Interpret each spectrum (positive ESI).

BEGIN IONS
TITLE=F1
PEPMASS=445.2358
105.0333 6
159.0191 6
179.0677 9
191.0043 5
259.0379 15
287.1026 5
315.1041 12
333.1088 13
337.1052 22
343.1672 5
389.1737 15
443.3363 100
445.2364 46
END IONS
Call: Ion formula probably C20H39NaO7P+. This scan alone may not settle the call. Some main peaks are unassigned, so the spectrum may be mixed. tR 11.7 min.

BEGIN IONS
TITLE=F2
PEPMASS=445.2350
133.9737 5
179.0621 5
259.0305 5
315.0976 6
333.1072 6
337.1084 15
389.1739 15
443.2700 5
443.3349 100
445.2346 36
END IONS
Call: Ion formula probably C20H39NaO7P+. Some main peaks are unassigned, so the spectrum may be mixed. tR 11.7 min.

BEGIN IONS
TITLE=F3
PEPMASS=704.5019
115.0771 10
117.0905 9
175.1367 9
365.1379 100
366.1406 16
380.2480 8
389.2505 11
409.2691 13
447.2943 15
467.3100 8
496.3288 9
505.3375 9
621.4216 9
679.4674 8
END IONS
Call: Ranked ion formulas (unconfirmed): C43H66N3O5+, score 0.08. tR 11.7 min.

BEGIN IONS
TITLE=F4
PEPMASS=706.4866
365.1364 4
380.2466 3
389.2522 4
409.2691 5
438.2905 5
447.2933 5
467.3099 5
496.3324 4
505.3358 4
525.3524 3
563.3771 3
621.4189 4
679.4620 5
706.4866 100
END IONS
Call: Ranked ion formulas (unconfirmed): C40H68NO9+, score 0.14. tR 11.9 min.

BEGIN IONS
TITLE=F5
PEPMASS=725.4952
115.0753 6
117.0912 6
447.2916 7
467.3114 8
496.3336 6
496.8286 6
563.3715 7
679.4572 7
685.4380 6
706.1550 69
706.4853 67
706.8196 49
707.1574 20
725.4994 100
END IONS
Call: Mass differences fit C2H6O to 679.4572. tR 12.0 min.

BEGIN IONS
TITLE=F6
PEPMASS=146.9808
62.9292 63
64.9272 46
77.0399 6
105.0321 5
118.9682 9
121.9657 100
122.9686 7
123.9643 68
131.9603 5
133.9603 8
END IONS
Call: Reads as inorganic or metal-containing ion. (p = 0.80). tR 12.1 min.

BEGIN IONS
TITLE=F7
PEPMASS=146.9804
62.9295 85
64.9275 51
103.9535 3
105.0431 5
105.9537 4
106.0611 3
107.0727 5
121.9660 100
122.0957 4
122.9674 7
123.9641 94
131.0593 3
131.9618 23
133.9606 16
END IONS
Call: Reads as inorganic or metal-containing ion. (p = 0.80). tR 12.2 min.

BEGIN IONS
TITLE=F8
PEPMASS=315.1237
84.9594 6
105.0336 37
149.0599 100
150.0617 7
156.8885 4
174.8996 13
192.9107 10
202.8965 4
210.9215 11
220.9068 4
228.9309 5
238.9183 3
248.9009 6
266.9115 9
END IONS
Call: [M+H]+ of C18H18O5, probably Diethylene glycol dibenzoate, O=C(OCCOCCOC(=O)c1ccccc1)c1ccccc1. This scan alone may not settle the call. (p = 0.75). tR 12.3 min.
Fragment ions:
  149.0599: C9H9O2+
  105.0336: C7H5O+ benzoyl
Chance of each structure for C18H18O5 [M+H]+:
  Diethylene glycol dibenzoate, O=C(OCCOCCOC(=O)c1ccccc1)c1ccccc1: 75%
  other: 25%

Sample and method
Species: Homo sapiens
Mass spectrometer: maXis
Preparation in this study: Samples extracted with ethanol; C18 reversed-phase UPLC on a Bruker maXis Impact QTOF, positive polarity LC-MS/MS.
Clinical group: healthy late preterm infant
Method: C18 RP-UPLC maXis Impact positive mode
Material: oral cavity swab
Accession: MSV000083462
